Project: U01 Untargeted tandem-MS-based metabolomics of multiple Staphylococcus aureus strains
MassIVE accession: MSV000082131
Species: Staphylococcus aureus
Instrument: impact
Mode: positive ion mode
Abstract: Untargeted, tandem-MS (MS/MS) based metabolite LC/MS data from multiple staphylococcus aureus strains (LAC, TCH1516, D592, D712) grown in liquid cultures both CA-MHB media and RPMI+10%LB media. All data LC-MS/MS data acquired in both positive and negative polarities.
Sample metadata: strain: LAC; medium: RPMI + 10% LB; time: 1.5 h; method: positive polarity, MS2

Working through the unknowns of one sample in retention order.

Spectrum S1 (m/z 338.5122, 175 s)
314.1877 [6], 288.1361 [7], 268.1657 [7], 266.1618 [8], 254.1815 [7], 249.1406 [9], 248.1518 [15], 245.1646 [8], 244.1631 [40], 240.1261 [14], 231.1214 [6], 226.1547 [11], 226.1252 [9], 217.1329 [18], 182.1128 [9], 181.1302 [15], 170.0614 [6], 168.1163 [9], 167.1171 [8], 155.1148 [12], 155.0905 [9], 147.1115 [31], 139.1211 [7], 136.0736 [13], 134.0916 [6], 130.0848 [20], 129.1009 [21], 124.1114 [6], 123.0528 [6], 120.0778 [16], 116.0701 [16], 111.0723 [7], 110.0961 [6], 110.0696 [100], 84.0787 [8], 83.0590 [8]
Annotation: Fragments with one fitting formula: 124.1114 C8H14N+, 116.0701 C5H10NO2+, 110.0961 C7H12N+, 84.0787 C5H10N+.

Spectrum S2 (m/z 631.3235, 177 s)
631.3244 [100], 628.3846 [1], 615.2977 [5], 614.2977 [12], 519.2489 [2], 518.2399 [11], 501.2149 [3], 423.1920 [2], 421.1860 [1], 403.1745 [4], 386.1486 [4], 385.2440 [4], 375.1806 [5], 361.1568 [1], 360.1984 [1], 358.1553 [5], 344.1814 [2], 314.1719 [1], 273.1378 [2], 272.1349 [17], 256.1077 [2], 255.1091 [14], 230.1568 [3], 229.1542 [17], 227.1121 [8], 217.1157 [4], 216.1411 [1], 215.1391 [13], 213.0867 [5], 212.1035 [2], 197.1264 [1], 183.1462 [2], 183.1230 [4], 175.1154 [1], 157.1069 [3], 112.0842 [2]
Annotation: Tentative formulas, best first: C39H43N4O4+, score 0.09; C30H51N2O10S+, score 0.09.

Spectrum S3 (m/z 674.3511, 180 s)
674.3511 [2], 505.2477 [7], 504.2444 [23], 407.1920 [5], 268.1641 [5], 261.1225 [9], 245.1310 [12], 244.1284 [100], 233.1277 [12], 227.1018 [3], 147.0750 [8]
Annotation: [M+H]+ of C32H47N7O9; a weak lead is CC(N)C(=O)NC(C(=O)N1CCCC1C(=O)NC(Cc1ccc(O)cc1)C(=O)N1CCCC1C(=O)NC(CCC(N)=O)C(=O)O)C(C)C or something close to it. Estimated probability 0.51.
Chance of each structure for C32H47N7O9 [M+H]+: CC(N)C(=O)NC(C(=O)N1CCCC1C(=O)NC(Cc1ccc(O)cc1)C(=O)N1CCCC1C(=O)NC(CCC(N)=O)C(=O)O)C(C)C 51%; something else 49%
Annotated peaks: 147.0750 = C5H11N2O3+; 233.1277 = C13H17N2O2+; 268.1641 = C13H22N3O3+; 674.3511 = C32H48N7O9+ precursor

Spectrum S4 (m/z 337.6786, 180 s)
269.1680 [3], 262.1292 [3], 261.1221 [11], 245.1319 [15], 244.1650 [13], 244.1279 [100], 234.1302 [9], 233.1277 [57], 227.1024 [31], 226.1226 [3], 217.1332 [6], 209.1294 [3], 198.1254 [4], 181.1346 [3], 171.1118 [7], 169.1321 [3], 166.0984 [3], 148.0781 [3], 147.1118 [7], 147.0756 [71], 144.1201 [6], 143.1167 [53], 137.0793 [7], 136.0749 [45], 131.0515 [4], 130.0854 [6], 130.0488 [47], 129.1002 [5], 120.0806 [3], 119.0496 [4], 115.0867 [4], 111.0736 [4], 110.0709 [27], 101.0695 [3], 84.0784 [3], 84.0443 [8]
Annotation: Fragments with one fitting formula: 130.0488 C5H8NO3+, 84.0443 C4H6NO+.

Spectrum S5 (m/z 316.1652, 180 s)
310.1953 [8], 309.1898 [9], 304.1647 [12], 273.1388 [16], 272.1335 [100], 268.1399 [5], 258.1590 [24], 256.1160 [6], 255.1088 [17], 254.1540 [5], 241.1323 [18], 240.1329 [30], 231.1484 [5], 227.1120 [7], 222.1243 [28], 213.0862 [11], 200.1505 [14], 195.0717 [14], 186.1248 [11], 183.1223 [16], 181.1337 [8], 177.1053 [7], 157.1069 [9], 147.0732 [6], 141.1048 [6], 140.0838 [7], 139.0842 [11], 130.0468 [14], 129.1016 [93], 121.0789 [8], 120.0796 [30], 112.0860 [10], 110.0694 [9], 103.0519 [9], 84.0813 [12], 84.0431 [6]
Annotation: Precursor loses C2H5NO2 to 241.1323. Fragments with one fitting formula: 120.0796 C8H10N+, 84.0813 C5H10N+. Commonly read as 120.0796 (phenylalanine immonium), though other structures fit.

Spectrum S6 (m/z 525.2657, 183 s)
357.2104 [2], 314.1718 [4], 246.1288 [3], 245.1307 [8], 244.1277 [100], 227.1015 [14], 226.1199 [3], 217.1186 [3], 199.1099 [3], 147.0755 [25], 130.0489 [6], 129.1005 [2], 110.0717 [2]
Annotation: Ion formula probably C23H37N6O8+. Estimated probability 0.53.
Annotated peaks: 130.0489 = C5H8NO3+; 147.0755 = C5H11N2O3+; 244.1277 = C10H18N3O4+

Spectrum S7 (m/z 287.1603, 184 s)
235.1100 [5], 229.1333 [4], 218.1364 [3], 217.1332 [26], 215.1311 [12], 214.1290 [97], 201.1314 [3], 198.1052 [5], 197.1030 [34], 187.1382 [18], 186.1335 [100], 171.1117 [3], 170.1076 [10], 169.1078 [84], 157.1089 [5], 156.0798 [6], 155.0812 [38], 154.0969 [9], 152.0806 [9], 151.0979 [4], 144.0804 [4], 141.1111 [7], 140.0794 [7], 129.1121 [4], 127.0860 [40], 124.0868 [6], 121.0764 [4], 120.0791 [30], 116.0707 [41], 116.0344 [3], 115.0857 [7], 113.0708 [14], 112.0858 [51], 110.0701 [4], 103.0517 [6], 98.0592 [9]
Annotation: Fragments with one fitting formula: 116.0707 C5H10NO2+, 115.0857 C5H11N2O+, 113.0708 C5H9N2O+. Tentative formulas, best first: C13H23N2O5+, score 0.26.

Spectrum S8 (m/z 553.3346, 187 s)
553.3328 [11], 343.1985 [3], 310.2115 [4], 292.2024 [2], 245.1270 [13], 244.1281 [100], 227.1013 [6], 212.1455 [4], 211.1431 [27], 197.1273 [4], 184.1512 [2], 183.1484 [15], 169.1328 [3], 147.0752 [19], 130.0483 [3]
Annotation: [M+H]+ of C26H44N6O7; a weak lead is CC(C)CC(N)C(=O)N1CCCC1C(=O)NC(C(=O)N1CCCC1C(=O)NC(CCC(N)=O)C(=O)O)C(C)C or something close to it. Estimated probability 0.54.
Chance of each structure for C26H44N6O7 [M+H]+: CC(C)CC(N)C(=O)N1CCCC1C(=O)NC(C(=O)N1CCCC1C(=O)NC(CCC(N)=O)C(=O)O)C(C)C 54%; CCC(C)C(N)C(=O)N1CCCC1C(=O)NC(C(=O)N1CCCC1C(=O)NC(CCC(N)=O)C(=O)O)C(C)C (in silico) 7%; something else 39%
Annotated peaks: 147.0752 = C5H11N2O3+; 183.1484 = C10H19N2O+; 211.1431 = C11H19N2O2+; 245.1270 = C14H17N2O2+; 553.3328 = C26H45N6O7+ precursor

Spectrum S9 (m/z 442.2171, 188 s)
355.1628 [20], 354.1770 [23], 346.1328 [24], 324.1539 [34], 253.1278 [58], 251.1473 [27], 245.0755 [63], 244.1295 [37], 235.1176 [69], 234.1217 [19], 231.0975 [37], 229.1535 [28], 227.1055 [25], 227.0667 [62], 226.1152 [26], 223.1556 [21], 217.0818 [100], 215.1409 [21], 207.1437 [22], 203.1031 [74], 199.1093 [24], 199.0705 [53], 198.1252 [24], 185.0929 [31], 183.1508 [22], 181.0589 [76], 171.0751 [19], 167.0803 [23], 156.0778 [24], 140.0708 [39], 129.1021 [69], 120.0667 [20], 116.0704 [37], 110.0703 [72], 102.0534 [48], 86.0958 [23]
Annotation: Fragments with one fitting formula: 129.1021 C6H13N2O+, 116.0704 C5H10NO2+, 102.0534 C4H8NO2+, 86.0958 C5H12N+. Commonly read as 86.0958 (leucine or isoleucine immonium), though other structures fit.

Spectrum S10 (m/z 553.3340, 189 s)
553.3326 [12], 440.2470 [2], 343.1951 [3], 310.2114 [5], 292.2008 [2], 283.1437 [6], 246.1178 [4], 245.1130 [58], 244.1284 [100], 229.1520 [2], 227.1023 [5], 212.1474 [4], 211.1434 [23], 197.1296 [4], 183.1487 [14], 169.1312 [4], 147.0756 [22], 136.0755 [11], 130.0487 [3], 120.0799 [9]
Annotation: [M+H]+ of C26H44N6O7; a weak lead is CC(C)CC(N)C(=O)N1CCCC1C(=O)NC(C(=O)N1CCCC1C(=O)NC(CCC(N)=O)C(=O)O)C(C)C or something close to it. Estimated probability 0.58.
Chance of each structure for C26H44N6O7 [M+H]+: CC(C)CC(N)C(=O)N1CCCC1C(=O)NC(C(=O)N1CCCC1C(=O)NC(CCC(N)=O)C(=O)O)C(C)C 58%; CCC(C)C(N)C(=O)N1CCCC1C(=O)NC(C(=O)N1CCCC1C(=O)NC(CCC(N)=O)C(=O)O)C(C)C (in silico) 5%; something else 37%
Annotated peaks: 120.0799 = C8H10N+; 136.0755 = C8H10NO+; 147.0756 = C5H11N2O3+; 183.1487 = C10H19N2O+; 197.1296 = C15H17+; 211.1434 = C11H19N2O2+; 553.3326 = C26H45N6O7+ precursor

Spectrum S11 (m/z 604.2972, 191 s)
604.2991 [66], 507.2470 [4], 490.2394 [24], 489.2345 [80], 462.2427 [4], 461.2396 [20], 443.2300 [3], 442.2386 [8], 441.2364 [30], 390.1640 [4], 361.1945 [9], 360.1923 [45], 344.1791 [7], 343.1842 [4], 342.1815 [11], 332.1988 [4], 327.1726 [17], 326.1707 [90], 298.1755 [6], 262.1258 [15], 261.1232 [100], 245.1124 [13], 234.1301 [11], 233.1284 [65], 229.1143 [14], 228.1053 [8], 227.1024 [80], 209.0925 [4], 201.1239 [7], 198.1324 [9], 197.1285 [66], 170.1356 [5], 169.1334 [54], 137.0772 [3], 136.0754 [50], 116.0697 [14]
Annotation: Fragments with one fitting formula: 136.0754 C8H10NO+, 116.0697 C5H10NO2+. Commonly read as 136.0754 (tyrosine immonium), though other structures fit.

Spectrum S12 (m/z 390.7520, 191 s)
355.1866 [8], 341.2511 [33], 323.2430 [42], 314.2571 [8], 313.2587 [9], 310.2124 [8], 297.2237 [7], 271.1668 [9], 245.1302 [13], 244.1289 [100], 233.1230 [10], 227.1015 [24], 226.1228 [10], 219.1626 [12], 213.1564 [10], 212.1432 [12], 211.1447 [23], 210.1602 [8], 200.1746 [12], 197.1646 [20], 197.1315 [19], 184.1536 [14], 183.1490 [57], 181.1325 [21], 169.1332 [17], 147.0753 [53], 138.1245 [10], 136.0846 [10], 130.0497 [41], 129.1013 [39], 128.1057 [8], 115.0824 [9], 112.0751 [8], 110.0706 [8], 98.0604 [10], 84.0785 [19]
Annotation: Fragments with one fitting formula: 169.1332 C9H17N2O+, 98.0604 C5H8NO+.

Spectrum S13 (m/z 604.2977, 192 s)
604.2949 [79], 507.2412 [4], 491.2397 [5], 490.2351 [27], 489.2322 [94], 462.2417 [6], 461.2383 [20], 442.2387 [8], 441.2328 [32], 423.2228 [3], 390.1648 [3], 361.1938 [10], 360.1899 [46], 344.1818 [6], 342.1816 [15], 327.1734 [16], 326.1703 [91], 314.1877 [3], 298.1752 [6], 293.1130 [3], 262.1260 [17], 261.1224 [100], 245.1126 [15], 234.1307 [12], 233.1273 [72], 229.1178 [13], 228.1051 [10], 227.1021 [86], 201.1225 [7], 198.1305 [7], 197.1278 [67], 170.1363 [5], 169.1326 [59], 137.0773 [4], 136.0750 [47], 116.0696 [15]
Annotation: [M+H]+ of C29H41N5O9; probably beta-casochemotide-1, CC(C)C(NC(=O)C1CCCN1C(=O)C(N)Cc1ccc(O)cc1)C(=O)NC(CCC(=O)O)C(=O)N1CCCC1C(=O)O or a near isomer. Likely class: Polypeptides. Estimated probability 0.74.
Chance of each structure for C29H41N5O9 [M+H]+: beta-casochemotide-1, CC(C)C(NC(=O)C1CCCN1C(=O)C(N)Cc1ccc(O)cc1)C(=O)NC(CCC(=O)O)C(=O)N1CCCC1C(=O)O 74%; something else 26%
Annotated peaks: 116.0696 = C5H10NO2+; 136.0750 = C8H10NO+; 169.1326 = C9H17N2O+; 197.1278 = C10H17N2O2+; 201.1225 = C9H17N2O3+; 227.1021 = C10H15N2O4+; 229.1178 = C10H17N2O4+; 233.1273 = C13H17N2O2+; 245.1126 = C10H17N2O5+; 261.1224 = C14H17N2O3+; 342.1816 = C12H28N3O8+; 344.1818 = C20H26NO4+; 604.2949 = C29H42N5O9+ precursor

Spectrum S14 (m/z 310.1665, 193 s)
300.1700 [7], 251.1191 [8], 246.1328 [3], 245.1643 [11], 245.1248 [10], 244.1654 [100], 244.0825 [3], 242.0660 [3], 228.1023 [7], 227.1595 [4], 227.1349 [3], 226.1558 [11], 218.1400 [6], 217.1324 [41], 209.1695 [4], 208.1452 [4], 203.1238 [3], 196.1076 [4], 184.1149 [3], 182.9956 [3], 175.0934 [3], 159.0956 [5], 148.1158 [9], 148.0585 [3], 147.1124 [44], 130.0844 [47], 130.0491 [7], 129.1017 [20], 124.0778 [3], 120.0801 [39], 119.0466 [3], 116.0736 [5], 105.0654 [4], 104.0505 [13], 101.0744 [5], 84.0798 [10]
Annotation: Fragments with one fitting formula: 120.0801 C8H10N+, 84.0798 C5H10N+. Commonly read as 120.0801 (phenylalanine immonium), though other structures fit.

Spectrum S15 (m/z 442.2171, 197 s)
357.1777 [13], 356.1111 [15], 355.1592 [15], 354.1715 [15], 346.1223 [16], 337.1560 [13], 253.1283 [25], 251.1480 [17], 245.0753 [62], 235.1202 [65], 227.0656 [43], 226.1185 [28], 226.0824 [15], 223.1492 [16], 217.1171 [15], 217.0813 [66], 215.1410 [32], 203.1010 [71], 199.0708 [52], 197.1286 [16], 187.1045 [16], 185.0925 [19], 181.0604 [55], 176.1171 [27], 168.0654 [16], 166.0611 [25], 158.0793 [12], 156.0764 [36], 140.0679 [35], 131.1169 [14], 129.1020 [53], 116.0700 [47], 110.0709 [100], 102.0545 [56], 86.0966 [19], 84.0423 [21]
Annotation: Fragments with one fitting formula: 129.1020 C6H13N2O+, 116.0700 C5H10NO2+, 102.0545 C4H8NO2+, 86.0966 C5H12N+. Commonly read as 86.0966 (leucine or isoleucine immonium), though other structures fit. Tentative formulas, best first: C20H32N3O8+, score 0.08.

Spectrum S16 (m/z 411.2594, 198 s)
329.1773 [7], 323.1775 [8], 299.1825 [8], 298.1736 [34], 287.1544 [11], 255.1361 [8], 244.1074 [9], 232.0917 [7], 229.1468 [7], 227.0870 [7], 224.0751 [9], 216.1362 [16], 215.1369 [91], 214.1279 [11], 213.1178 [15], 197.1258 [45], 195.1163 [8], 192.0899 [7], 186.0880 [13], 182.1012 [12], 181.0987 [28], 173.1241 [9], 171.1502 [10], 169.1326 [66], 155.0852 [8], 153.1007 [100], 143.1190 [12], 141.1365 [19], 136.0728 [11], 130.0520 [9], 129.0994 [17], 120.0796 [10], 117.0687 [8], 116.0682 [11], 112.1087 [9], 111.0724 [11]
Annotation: Ion formula probably C20H35N4O5+. Estimated probability 0.77.
Annotated peaks: 117.0687 = C9H9+; 120.0796 = C8H10N+; 141.1365 = C8H17N2+; 153.1007 = C8H13N2O+; 155.0852 = C12H11+; 169.1326 = C9H17N2O+; 181.0987 = C14H13+; 195.1163 = C15H15+; 197.1258 = C10H17N2O2+; 213.1178 = C5H17N4O5+ loss of C15H18; 215.1369 = C10H19N2O3+ loss of C10H16N2O2; 216.1362 = C14H18NO+ loss of C6H17N3O4; 232.0917 = C8H14N3O5+ loss of C12H21N; 255.1361 = C17H19O2+ loss of C3H16N4O3; 298.1736 = C14H24N3O4+ loss of C6H11NO; 329.1773 = C14H25N4O5+ loss of C6H10
